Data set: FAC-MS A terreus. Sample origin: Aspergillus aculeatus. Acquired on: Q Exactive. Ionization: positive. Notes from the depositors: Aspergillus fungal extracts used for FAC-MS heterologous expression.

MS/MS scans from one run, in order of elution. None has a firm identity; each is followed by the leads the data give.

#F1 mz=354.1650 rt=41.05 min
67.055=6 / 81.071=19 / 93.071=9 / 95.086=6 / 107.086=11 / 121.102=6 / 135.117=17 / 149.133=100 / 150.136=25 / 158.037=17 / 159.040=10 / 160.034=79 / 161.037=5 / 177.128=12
Low-mass fragments fit 149.133 C11H17+, 121.102 C9H13+, 107.086 C8H11+, 95.086 C7H11+, 93.071 C7H9+, 81.071 C6H9+, 67.055 C5H7+. No formula scored well. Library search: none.

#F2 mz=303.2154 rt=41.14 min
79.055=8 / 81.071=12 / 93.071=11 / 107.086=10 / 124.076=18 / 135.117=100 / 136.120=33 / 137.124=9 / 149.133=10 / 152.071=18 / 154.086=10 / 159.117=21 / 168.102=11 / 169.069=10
Low-mass fragments fit 159.117 C12H15+, 149.133 C11H17+, 124.076 C7H10NO+, 107.086 C8H11+, 93.071 C7H9+, 81.071 C6H9+, 79.055 C6H7+. No formula scored well. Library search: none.

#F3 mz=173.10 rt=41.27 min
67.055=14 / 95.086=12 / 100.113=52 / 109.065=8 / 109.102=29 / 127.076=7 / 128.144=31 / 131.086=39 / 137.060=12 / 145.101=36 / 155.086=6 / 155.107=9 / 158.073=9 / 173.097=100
Low-mass fragments fit 109.102 C8H13+, 100.113 C6H14N+, 95.086 C7H11+, 67.055 C5H7+. No formula scored well. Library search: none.

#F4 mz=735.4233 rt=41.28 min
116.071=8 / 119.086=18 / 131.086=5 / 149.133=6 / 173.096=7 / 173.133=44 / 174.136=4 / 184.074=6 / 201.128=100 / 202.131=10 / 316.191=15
Low-mass fragments fit 149.133 C11H17+, 131.086 C10H11+, 119.086 C9H11+, 116.071 C5H10NO2+. No formula scored well. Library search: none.

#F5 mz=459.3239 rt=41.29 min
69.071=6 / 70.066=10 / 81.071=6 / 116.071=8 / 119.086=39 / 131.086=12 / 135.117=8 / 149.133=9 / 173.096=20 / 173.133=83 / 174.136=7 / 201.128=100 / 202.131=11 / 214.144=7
Low-mass fragments fit 149.133 C11H17+, 131.086 C10H11+, 119.086 C9H11+, 116.071 C5H10NO2+, 81.071 C6H9+, 70.066 C4H8N+, 69.071 C5H9+. No formula scored well. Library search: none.

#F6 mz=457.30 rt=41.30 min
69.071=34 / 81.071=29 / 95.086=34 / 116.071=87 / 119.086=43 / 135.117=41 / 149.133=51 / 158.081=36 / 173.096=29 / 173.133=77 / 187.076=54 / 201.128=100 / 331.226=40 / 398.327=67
Low-mass fragments fit 149.133 C11H17+, 119.086 C9H11+, 116.071 C5H10NO2+, 95.086 C7H11+, 81.071 C6H9+, 69.071 C5H9+. No formula scored well. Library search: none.

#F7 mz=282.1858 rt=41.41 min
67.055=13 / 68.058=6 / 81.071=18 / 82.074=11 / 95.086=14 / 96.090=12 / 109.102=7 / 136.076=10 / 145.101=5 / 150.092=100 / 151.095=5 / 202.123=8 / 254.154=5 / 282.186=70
Low-mass fragments fit 109.102 C8H13+, 95.086 C7H11+, 81.071 C6H9+, 67.055 C5H7+. No formula scored well. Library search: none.

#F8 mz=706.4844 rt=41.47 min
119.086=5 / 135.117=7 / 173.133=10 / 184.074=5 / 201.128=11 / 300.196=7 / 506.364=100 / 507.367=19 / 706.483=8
Low-mass fragments fit 119.086 C9H11+. No formula scored well. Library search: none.
